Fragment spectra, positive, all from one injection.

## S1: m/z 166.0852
103.053(999) <C8H7+ loss of CH5NO2>
120.079(251) <C8H10N+ loss of CH2O2>
91.054(223) <C7H7+ loss of C2H5NO2>
104.054(78)
102.045(68)
119.070(45)
78.043(40)
121.085(36)
77.041(35)
93.070(31)
118.070(30)
ID: Tentatively Phenylalanine, NC(Cc1ccccc1)C(=O)O (C9H11NO2, [M+H]+). Confidence 0.68. RT 0.9 min.
Ranked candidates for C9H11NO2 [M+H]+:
- Phenylalanine, NC(Cc1ccccc1)C(=O)O (0.68)
- none of these (0.32)

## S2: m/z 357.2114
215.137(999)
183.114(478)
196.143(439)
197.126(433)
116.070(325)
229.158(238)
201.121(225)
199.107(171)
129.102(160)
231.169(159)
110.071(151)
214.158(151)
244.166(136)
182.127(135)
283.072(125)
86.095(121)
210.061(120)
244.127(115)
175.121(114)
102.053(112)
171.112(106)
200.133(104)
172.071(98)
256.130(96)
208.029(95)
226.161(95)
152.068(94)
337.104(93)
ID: Low-mass fragments fit 116.070 C5H10NO2+, 102.053 C4H8NO2+, 86.095 C5H12N+. RT 3.0 min.

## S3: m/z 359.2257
149.069(999) <C8H9N2O+>
212.036(891)
201.120(762) <C9H17N2O3+>
141.100(726) <C7H13N2O+>
120.079(685) <C8H10N+>
86.097(588) <C5H12N+>
155.117(511) <C8H15N2O+>
180.034(390)
156.098(387)
134.045(368) <C4H8NO4+>
98.023(346) <C4H4NO2+>
138.090(340) <C8H12NO+>
213.121(332) <C10H17N2O3+>
183.110(269)
87.055(242) <C3H7N2O+>
200.138(222) <C9H18N3O2+>
165.013(197)
198.018(191)
132.100(166) <C6H14NO2+>
136.076(158) <C8H10NO+>
110.024(152) <C5H4NO2+>
168.059(149) <C3H10N3O5+>
116.073(144)
139.063(144)
113.107(139) <C6H13N2+>
121.086(132) <C5H13O3+>
135.067(130)
202.122(121)
ID: Ion C16H31N4O5+, likely [M+H]+ of C16H30N4O5; structure open. This scan alone may not settle the call. Confidence 0.82. RT 3.4 min.

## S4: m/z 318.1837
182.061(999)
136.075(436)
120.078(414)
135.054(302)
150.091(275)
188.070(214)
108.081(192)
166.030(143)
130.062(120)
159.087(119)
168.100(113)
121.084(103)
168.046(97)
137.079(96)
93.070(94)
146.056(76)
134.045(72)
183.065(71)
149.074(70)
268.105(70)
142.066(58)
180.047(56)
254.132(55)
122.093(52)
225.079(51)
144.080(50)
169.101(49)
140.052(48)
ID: Low-mass fragments fit 121.084 C5H13O3+, 108.081 C7H10N+, 93.070 C7H9+. RT 3.5 min.

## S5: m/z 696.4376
133.084(999) <C6H13O3+ (piece *CCOCCOCCO)>
177.110(678) <C8H17O4+ (piece *CCOCCOCCOCCO)>
89.061(305) <C4H9O2+ (piece *CCOCCO)>
679.411(235) <C30H63O16+ loss of NH3>
134.090(229)
221.139(188) <C10H21O5+ (piece *CCOCCOCCOCCOCCO)>
680.410(169)
696.436(161) <C30H66NO16+ (precursor)>
175.095(152) <C8H15O4+>
178.115(114)
228.131(113)
229.151(83)
239.146(81) <C10H23O6+ (piece *OCCOCCOCCOCCOCCO)>
371.227(77)
120.082(75)
360.154(74)
129.099(73)
182.079(71) <C9H12NO3+>
459.271(71)
156.073(66)
159.074(63)
353.219(62)
393.144(62)
199.098(60)
682.425(59)
288.157(58) <C17H22NO3+>
87.044(56) <C4H7O2+>
151.104(55)
ID: Likely HO-PEG15-OH, OCCOCCOCCOCCOCCOCCOCCOCCOCCOCCOCCOCCOCCOCCOCCO (C30H62O16, [M+NH4]+). Class: Organooxygen compounds. Confidence 0.85. RT 3.6 min.
Ranked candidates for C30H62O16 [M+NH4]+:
- HO-PEG15-OH, OCCOCCOCCOCCOCCOCCOCCOCCOCCOCCOCCOCCOCCOCCOCCO (0.85)
- none of these (0.15)

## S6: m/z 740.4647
133.084(999) <C6H13O3+>
177.110(514) <C8H17O4+>
89.061(231) <C4H9O2+>
87.044(128) <C4H7O2+>
202.131(97)
322.165(97) <C17H24NO5+>
178.114(89)
724.422(83) <C31H66NO17+ loss of CH4>
189.104(83)
723.418(78)
155.069(76) <C8H11O3+>
182.080(74) <C9H12NO3+>
371.238(66)
175.091(65)
229.111(65)
181.100(62) <C14H13+>
600.256(62)
385.175(57) <C26H25O3+>
492.241(57)
724.464(57)
159.077(57)
141.057(54)
223.153(54) <C10H23O5+>
581.796(54)
384.180(54)
649.247(54)
145.050(53) <C6H9O4+>
303.164(53)
ID: Likely HO-PEG16-OH, OCCOCCOCCOCCOCCOCCOCCOCCOCCOCCOCCOCCOCCOCCOCCOCCO or a close isomer (C32H66O17, [M+NH4]+). Confidence 0.76. RT 3.7 min.
Ranked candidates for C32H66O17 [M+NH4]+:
- HO-PEG16-OH, OCCOCCOCCOCCOCCOCCOCCOCCOCCOCCOCCOCCOCCOCCOCCOCCO (0.47)
- none of these (0.53)

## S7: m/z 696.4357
133.085(999) <C6H13O3+ (piece *CCOCCOCCO)>
177.109(465) <C8H17O4+ (piece *CCOCCOCCOCCO)>
89.060(306) <C4H9O2+ (piece *CCOCCO)>
696.438(136) <C30H66NO16+ (precursor)>
131.070(133) <C6H11O3+>
679.413(110) <C30H63O16+ loss of NH3>
265.165(106) <C12H25O6+ (piece *CCOCCOCCOCCOCCOCCO)>
175.098(92)
215.138(88)
221.135(83) <C10H21O5+ (piece *CCOCCOCCOCCOCCO)>
87.043(70) <C4H7O2+>
363.162(58) <C16H27O9+>
327.205(57) <C25H27+>
178.113(57)
229.116(55)
217.116(54)
187.109(53) <C13H15O+>
237.126(51) <C17H17O+>
309.185(44) <C21H25O2+>
249.118(43)
513.223(42)
371.227(41) <C16H35O9+ (piece *OCCOCCOCCOCCOCCOCCOCCOCCO)>
380.190(40) <C16H30NO9+>
156.125(39)
130.046(37)
283.169(37)
90.064(37)
244.125(35)
ID: Likely HO-PEG15-OH, OCCOCCOCCOCCOCCOCCOCCOCCOCCOCCOCCOCCOCCOCCOCCO (C30H62O16, [M+NH4]+). Class: Organooxygen compounds. Confidence 0.85. RT 3.7 min.
Ranked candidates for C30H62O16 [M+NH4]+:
- HO-PEG15-OH, OCCOCCOCCOCCOCCOCCOCCOCCOCCOCCOCCOCCOCCOCCOCCO (0.85)
- none of these (0.15)

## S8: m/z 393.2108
120.081(999) <C8H10N+>
155.117(438) <C8H15N2O+>
130.065(340) <C9H8N+>
175.087(323) <C10H11N2O+>
141.101(306) <C7H13N2O+>
200.140(243) <C14H18N+>
201.123(236) <C9H17N2O3+>
235.113(180) <C17H15O+>
138.091(146) <C8H12NO+>
190.085(145) <C11H12NO2+>
149.026(127)
183.109(118) <C4H15N4O4+>
144.073(113)
87.056(87) <C3H7N2O+>
132.072(80)
124.076(77) <C7H10NO+>
172.076(77) <C11H10NO+>
98.023(75) <C4H4NO2+>
86.097(72) <C5H12N+>
178.084(70)
110.071(67) <C5H8N3+>
129.105(65)
166.085(61) <C9H12NO2+>
285.130(58)
151.105(55) <C5H15N2O3+>
163.088(55)
222.090(54)
133.104(54)
ID: Ion C19H29N4O5+, likely [M+H]+ of C19H28N4O5; structure open. This scan alone may not settle the call. Confidence 0.75. RT 3.7 min.
Ranked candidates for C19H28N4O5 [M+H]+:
- Leu-Asn-Phe, CC(C)CC(N)C(=O)NC(CC(N)=O)C(=O)NC(Cc1ccccc1)C(=O)O (0.06)
- Asn-Leu-Phe, CC(C)CC(NC(=O)C(N)CC(N)=O)C(=O)NC(Cc1ccccc1)C(=O)O (0.05)
- Asn-Ile-Phe, CCC(C)C(NC(=O)C(N)CC(N)=O)C(=O)NC(Cc1ccccc1)C(=O)O (0.04)
- none of these (0.85)

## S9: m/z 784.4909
133.085(999) <C6H13O3+ (piece *CCOCCOCCO)>
177.112(598) <C8H17O4+ (piece *CCOCCOCCOCCO)>
767.466(179) <C34H71O18+ loss of NH3>
155.071(143) <C8H11O3+>
353.227(136)
217.112(127)
784.501(127)
89.058(118) <C4H9O2+ (piece *CCOCCO)>
221.135(106) <C10H21O5+ (piece *CCOCCOCCOCCOCCO)>
265.153(97)
175.095(89) <C8H15O4+>
330.167(82) <C19H24NO4+>
249.132(81) <C11H21O6+>
143.068(79) <C7H11O3+>
401.292(79)
763.437(75)
263.138(72)
495.273(72)
136.078(71)
131.073(70)
768.404(70)
213.165(65)
219.119(65) <C10H19O5+>
157.082(64)
179.017(64) <C5H7O7+>
253.091(64) <C9H17O8+>
191.114(62)
87.047(61)
ID: Likely HO-PEG17-OH, OCCOCCOCCOCCOCCOCCOCCOCCOCCOCCOCCOCCOCCOCCOCCOCCOCCO (C34H70O18, [M+NH4]+). Confidence 0.78. RT 3.7 min.
Ranked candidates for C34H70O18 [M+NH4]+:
- HO-PEG17-OH, OCCOCCOCCOCCOCCOCCOCCOCCOCCOCCOCCOCCOCCOCCOCCOCCOCCO (0.78)
- none of these (0.22)

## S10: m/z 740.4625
133.085(999) <C6H13O3+>
177.110(510) <C8H17O4+>
89.059(268) <C4H9O2+>
740.462(217) <C32H70NO17+ (precursor)>
221.137(146) <C10H21O5+>
723.436(113) <C32H67O17+ loss of NH3>
175.096(110) <C8H15O4+>
131.071(93) <C6H11O3+>
265.164(83) <C12H25O6+>
87.045(81)
134.090(73)
178.114(54)
353.217(46)
724.437(40)
309.190(36)
219.119(32)
327.195(32)
397.239(26)
547.319(24)
159.101(23)
ID: Likely HO-PEG16-OH, OCCOCCOCCOCCOCCOCCOCCOCCOCCOCCOCCOCCOCCOCCOCCOCCO or a close isomer (C32H66O17, [M+NH4]+). Confidence 0.73. RT 3.8 min.
Ranked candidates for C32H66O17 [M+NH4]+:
- HO-PEG16-OH, OCCOCCOCCOCCOCCOCCOCCOCCOCCOCCOCCOCCOCCOCCOCCOCCO (0.40)
- none of these (0.60)

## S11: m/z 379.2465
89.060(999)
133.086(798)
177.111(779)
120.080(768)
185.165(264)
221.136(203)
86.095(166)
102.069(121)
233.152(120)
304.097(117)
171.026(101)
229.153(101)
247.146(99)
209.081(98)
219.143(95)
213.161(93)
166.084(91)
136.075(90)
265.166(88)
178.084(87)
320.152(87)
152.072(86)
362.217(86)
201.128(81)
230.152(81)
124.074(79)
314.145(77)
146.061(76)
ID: Low-mass fragments fit 120.080 C8H10N+, 89.060 C4H9O2+, 86.095 C5H12N+. RT 3.8 min.

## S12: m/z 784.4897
133.086(999) <C6H13O3+>
177.110(714) <C8H17O4+>
784.488(253) <C34H74NO18+ (precursor)>
89.061(239)
221.136(234) <C10H21O5+>
767.465(124) <C34H71O18+ loss of NH3>
265.165(119)
175.096(106) <C8H15O4+>
309.185(102) <C21H25O2+>
134.087(68)
768.456(64) <C33H70NO18+ loss of CH4>
131.071(53) <C6H11O3+>
283.167(50) <C19H23O2+>
178.113(49)
155.070(47) <C8H11O3+>
371.222(45)
87.044(40) <C4H7O2+>
237.131(39)
263.140(38)
229.151(38)
161.120(37)
129.103(32)
327.196(32)
353.211(32)
156.069(31)
176.097(30)
135.102(29)
136.074(29)
ID: Likely HO-PEG17-OH, OCCOCCOCCOCCOCCOCCOCCOCCOCCOCCOCCOCCOCCOCCOCCOCCOCCO or a close isomer (C34H70O18, [M+NH4]+). Class: Organooxygen compounds. Confidence 0.72. RT 3.8 min.
Ranked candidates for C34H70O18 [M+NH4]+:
- HO-PEG17-OH, OCCOCCOCCOCCOCCOCCOCCOCCOCCOCCOCCOCCOCCOCCOCCOCCOCCO (0.34)
- none of these (0.66)

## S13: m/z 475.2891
229.154(999)
120.081(269) <C8H10N+>
201.122(195) <C9H17N2O3+>
180.099(111) <C10H14NO2+>
219.148(109) <C13H19N2O+>
230.154(89) <C15H20NO+>
121.086(85)
217.130(83)
247.139(71) <C9H19N4O4+>
183.146(64) <C10H19N2O+>
180.046(52)
313.149(49)
203.064(45) <C7H11N2O5+>
290.093(44)
154.061(44) <C6H8N3O2+>
211.108(43)
151.081(42)
127.083(42)
282.113(42)
156.101(41) <C8H14NO2+>
298.170(40)
473.221(40)
288.141(40)
389.158(40)
93.076(37)
133.094(37)
207.085(37)
159.079(37)
ID: Ion C25H39N4O5+, likely [M+H]+ of C25H38N4O5; structure open. This scan alone may not settle the call. Confidence 0.92. RT 4.0 min.
Ranked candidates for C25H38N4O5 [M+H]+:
- CCC(C)C(NC(=O)C1CCCN1C(=O)C(Cc1ccccc1)NC(=O)C(N)C(C)C)C(=O)O (in silico) (0.11)
- CC(C)CC(NC(=O)C1CCCN1C(=O)C(Cc1ccccc1)NC(=O)C(N)C(C)C)C(=O)O (in silico) (0.04)
- none of these (0.85)

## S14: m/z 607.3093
343.164(999)
607.312(289) <C33H43N4O7+ (precursor)>
344.172(183)
438.198(100) <C24H28N3O5+>
229.160(98) <C16H21O+>
180.101(95) <C10H14NO2+>
464.221(73) <C31H30NO3+>
482.236(71) <C30H32N3O3+>
466.235(69)
563.282(63) <C31H39N4O6+ loss of C2H4O>
200.142(57) <C14H18N+>
467.237(52) <C28H35O6+>
400.231(48)
465.226(43)
303.187(40)
212.133(39)
133.060(39)
203.100(37)
301.097(37)
429.105(35)
117.052(35)
285.111(35)
327.238(35)
184.066(34)
480.203(34)
497.662(34)
271.060(34)
287.122(33)
ID: Ion formula probably C33H43N4O7+. This scan alone may not settle the call. Confidence 0.74. RT 4.0 min.

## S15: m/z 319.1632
148.076(999) <C9H10NO+>
166.084(500) <C9H12NO2+>
132.079(315) <C9H10N+>
194.079(274) <C10H12NO3+>
106.064(239) <C7H8N+>
134.058(222) <C8H8NO+>
135.065(221) <C5H11O4+>
136.075(161) <C8H10NO+>
123.044(160) <C7H7O2+>
195.087(128)
131.054(122)
120.082(100) <C8H10N+>
177.076(100)
176.067(96)
143.086(81) <C11H11+>
231.108(79)
220.100(73)
108.074(73)
157.104(70)
213.108(66) <C11H17O4+>
201.135(65)
93.056(65)
161.133(65)
105.067(62) <C3H9N2O2+>
124.081(62)
119.049(61) <C8H7O+>
115.054(60) <C9H7+>
245.054(60)
ID: Ion C17H23N2O4+, likely [M+H]+ of C17H22N2O4; structure open. This scan alone may not settle the call. Confidence 0.82. RT 4.1 min.

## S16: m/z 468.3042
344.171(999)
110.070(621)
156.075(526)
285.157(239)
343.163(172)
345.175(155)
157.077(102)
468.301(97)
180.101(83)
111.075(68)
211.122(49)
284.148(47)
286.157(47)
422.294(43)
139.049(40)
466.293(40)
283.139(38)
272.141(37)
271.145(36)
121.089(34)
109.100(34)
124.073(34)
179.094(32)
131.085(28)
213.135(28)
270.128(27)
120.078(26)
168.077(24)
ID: Ion formula probably C24H42N3O6+. This scan alone may not settle the call. RT 4.2 min.

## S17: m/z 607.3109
359.158(999)
358.151(325) <C22H20N3O2+>
466.230(323)
360.162(243)
467.233(151)
482.224(146)
343.161(142)
468.242(125) <C26H34N3O5+>
591.309(119)
464.210(114) <C26H30N3O5+>
465.230(109)
483.231(109) <C28H35O7+>
583.321(80)
330.177(74) <C18H24N3O3+>
399.199(74) <C21H27N4O4+>
427.196(70)
331.165(70)
215.135(66) <C10H19N2O3+>
498.230(58) <C30H32N3O4+>
344.153(56)
242.118(56) <C15H16NO2+>
382.172(55) <C21H24N3O4+>
259.137(54) <C10H19N4O4+>
303.169(49)
470.228(49)
353.218(45)
299.137(44)
159.091(43) <C10H11N2+>
ID: Ion formula probably C33H43N4O7+. Class: Tetrapyrroles and derivatives. Confidence 0.69. RT 4.2 min.

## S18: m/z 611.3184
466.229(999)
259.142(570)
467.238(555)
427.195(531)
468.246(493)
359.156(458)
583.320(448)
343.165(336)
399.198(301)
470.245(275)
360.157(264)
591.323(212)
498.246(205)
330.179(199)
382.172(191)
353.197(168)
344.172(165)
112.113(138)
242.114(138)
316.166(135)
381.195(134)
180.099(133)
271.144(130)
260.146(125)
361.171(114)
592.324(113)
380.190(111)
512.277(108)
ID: Losses from the precursor: CO to 583.320. Low-mass fragments fit 112.113 C7H14N+. RT 4.2 min.

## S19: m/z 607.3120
359.157(999)
466.228(317) <C26H32N3O5+>
358.148(239)
360.159(184)
465.219(153)
482.226(122)
468.246(92)
483.229(91)
344.166(88)
591.320(75)
343.166(74)
467.238(74) <C28H35O6+>
303.167(62)
464.209(57) <C26H30N3O5+>
330.159(47) <C21H20N3O+>
583.323(45)
331.161(44)
589.294(43) <C33H41N4O6+ loss of H2O>
148.073(39)
427.199(38)
180.099(38)
242.113(37)
229.154(37)
454.235(36)
484.237(35)
361.167(35)
166.086(35)
470.234(34)
ID: Ion formula probably C33H43N4O7+. Confidence 0.69. RT 4.2 min.

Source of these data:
The study covers: Homo sapiens, Bacteria
Mass spectrometer: Orbitrap Fusion
Preparation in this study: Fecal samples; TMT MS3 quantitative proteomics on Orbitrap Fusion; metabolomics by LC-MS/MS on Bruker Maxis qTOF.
Study design: Fecal samples from patients with ulcerative colitis of varying endoscopic severity were profiled by metabolomics and TMT metaproteomics. The design compares severity groups (UC 1 to 5) based on clinical endoscopic scores.
Title: UC Severity Multiomics MSV000082094
MassIVE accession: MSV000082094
